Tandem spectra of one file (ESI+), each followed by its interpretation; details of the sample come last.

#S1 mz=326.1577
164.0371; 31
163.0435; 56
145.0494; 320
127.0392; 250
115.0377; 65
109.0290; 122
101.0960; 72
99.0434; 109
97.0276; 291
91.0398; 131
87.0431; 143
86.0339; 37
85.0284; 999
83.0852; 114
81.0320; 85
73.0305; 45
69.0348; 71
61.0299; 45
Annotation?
Tentative composition C16H24NO6+. This ion alone may not settle the call. Retention time: 4.6 min.

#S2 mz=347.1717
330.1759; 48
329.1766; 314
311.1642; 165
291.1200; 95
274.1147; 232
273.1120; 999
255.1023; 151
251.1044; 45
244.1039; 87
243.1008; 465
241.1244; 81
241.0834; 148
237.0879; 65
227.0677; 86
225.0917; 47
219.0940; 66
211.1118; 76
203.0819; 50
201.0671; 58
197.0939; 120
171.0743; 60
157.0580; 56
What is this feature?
Tentative composition C16H27O8+. This spectrum alone may not be enough to confirm it. Retention time: 6.2 min.

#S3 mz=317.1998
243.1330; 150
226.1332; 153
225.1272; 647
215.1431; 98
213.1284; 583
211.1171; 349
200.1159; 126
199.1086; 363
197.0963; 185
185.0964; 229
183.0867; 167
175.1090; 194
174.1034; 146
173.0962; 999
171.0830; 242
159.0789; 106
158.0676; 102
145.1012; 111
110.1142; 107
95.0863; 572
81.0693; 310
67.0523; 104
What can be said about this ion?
Likely calcium adduct ion: CaC15H33O4+. Retention time: 7.8 min.

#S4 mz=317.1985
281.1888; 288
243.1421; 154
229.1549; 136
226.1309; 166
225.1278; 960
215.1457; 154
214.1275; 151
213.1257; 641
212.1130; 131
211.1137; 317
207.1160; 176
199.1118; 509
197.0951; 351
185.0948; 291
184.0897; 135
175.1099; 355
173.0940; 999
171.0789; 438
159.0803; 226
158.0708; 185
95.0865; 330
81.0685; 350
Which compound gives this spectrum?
Likely calcium adduct ion: CaC15H33O4+. Retention time: 9.4 min.

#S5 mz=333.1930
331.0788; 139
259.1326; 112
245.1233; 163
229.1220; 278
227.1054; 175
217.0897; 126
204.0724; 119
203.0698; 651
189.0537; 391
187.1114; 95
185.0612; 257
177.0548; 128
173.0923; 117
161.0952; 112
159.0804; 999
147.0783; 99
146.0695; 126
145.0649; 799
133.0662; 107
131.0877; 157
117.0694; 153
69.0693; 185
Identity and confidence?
Likely calcium adduct ion: CaC13H31N3O4+. Retention time: 9.5 min.

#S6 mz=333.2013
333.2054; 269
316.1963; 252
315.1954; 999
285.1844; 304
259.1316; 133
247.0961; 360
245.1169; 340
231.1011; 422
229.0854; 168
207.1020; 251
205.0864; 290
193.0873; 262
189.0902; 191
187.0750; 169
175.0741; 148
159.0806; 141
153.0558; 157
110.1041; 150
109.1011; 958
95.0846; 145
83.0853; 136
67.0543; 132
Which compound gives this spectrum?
Likely calcium adduct ion: CaC15H33O5+. Retention time: 15.7 min.

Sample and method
Organism: Eremophila glabra
Instrument: micrOTOF-Q II
Study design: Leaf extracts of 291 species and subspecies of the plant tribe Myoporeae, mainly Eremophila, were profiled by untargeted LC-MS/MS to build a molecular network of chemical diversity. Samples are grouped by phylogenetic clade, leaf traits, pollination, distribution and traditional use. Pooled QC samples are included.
Setting: eremean
Phylogenetic clade: h14
Material: leaf extract
Dataset: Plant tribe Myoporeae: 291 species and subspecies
